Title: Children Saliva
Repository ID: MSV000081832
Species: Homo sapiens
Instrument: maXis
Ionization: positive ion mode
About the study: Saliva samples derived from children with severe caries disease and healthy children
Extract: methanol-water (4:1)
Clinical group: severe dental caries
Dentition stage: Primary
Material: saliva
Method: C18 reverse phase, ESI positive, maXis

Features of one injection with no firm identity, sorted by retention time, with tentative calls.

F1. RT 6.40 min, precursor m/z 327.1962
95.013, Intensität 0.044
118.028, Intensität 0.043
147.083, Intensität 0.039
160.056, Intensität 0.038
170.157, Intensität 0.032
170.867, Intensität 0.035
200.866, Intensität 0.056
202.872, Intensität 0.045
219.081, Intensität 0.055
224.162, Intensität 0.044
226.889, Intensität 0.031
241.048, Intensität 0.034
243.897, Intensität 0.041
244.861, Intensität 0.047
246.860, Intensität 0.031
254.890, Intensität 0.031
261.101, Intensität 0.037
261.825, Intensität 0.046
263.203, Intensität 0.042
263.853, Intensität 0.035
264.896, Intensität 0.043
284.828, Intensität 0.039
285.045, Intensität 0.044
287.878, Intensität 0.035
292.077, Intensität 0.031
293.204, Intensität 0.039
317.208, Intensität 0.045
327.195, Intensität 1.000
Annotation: Best ion formula, uncertain: C21H27O3+. This scan alone may not settle the call.

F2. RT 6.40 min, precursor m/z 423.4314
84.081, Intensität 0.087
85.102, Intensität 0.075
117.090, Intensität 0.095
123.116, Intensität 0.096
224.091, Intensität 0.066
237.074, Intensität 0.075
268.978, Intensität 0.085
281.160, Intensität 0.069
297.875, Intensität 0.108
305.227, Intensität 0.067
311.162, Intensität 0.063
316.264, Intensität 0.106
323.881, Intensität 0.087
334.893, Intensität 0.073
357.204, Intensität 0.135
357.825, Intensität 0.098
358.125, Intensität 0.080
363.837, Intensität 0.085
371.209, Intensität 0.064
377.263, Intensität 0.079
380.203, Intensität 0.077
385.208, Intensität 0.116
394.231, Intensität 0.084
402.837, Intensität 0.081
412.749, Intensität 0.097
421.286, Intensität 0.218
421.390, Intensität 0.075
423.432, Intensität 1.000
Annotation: Best ion formula, uncertain: C27H55N2O+. This scan alone may not settle the call.

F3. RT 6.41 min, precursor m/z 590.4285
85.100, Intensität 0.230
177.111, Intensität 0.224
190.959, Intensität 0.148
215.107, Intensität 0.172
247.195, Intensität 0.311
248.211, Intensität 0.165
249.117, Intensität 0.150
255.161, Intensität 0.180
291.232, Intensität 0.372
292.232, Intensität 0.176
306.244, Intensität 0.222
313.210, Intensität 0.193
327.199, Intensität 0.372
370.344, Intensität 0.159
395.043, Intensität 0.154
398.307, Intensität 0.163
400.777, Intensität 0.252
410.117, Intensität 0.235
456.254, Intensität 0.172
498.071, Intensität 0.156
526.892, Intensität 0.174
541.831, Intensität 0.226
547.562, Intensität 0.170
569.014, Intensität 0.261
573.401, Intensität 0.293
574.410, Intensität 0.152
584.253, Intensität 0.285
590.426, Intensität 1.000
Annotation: Best ion formula, uncertain: C31H60NO9+. This scan alone may not settle the call.

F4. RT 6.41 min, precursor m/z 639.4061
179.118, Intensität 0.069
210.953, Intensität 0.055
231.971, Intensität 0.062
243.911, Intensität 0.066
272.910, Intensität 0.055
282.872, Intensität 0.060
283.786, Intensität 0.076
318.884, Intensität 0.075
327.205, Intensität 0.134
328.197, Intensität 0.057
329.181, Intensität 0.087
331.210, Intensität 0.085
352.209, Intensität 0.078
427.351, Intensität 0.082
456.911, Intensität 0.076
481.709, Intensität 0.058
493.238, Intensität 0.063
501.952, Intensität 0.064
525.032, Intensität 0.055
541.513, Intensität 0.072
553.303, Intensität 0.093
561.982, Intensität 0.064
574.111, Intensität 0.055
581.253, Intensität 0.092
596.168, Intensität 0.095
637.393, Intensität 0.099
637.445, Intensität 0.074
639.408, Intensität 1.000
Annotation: Best ion formula, uncertain: C33H60NaO10+. Another ion of the same compound would help confirm this.

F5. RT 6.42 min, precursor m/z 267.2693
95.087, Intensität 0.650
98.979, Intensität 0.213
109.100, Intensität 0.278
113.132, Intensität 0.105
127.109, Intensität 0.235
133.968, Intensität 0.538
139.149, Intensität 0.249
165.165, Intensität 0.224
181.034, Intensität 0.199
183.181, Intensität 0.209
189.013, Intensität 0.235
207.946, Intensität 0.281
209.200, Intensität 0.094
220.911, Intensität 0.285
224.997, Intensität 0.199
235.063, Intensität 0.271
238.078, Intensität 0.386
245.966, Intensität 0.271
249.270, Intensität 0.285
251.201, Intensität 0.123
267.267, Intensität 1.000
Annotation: Best ion formula, uncertain: C18H35O+. This scan alone may not settle the call. Much of the strong signal is not assigned to this ion.

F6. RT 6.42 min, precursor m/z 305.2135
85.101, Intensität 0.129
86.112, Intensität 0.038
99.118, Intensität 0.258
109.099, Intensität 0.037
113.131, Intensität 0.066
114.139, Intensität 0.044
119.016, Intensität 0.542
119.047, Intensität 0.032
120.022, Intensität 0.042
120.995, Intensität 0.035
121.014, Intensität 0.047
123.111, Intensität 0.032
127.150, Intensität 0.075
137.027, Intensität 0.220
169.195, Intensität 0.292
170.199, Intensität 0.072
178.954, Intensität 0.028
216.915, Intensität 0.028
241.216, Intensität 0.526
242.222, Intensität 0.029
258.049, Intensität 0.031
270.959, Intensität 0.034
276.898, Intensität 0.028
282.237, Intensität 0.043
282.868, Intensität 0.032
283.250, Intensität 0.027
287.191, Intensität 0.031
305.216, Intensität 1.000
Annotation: Likely formula C16H32O3S ([M+H]+, ion C16H33O3S+). Confidence 0.85.
Peak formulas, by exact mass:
  85.101 C6H13+
  119.016 C4H7O2S+
  120.995 C3H5O3S+
  137.027 C4H9O3S+
  169.195 C12H25+
  241.216 C15H29O2+ loss of CH4OS
  305.216 C16H33O3S+ precursor

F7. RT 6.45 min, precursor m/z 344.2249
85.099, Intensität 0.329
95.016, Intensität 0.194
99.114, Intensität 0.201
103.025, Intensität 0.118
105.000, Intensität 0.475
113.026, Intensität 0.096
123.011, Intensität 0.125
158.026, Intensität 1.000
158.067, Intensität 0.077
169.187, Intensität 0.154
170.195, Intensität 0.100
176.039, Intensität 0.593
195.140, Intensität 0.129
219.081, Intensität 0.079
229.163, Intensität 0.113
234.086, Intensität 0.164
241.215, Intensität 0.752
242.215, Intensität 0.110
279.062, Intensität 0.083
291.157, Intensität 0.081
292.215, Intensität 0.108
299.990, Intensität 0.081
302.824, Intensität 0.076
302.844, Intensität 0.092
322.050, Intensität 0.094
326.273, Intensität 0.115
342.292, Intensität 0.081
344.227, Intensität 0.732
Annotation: Best ion formula, uncertain: C18H34NO3S+. This scan alone may not settle the call.

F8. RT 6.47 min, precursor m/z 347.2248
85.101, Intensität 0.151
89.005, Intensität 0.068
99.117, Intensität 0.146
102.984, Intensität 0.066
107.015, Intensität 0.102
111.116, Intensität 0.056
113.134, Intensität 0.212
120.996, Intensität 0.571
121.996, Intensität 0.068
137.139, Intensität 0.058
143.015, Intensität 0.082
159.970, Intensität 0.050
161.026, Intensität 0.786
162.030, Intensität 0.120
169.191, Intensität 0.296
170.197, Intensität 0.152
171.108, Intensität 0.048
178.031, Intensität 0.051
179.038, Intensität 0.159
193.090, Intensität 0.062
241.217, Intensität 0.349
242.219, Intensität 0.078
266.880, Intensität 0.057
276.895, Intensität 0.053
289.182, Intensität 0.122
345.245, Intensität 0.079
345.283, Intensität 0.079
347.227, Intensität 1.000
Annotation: Best ion formula, uncertain: C18H35O4S+. Confidence 0.58.
Peak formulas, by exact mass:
  85.101 C6H13+
  89.005 C3H5OS+
  99.117 C7H15+
  102.984 C3H3O2S+
  120.996 C3H5O3S+
  161.026 C6H9O3S+
  179.038 C6H11O4S+
  193.090 C8H17O3S+
  241.217 C15H29O2+
  289.182 C15H29O3S+ loss of C3H6O
  347.227 C18H35O4S+ precursor
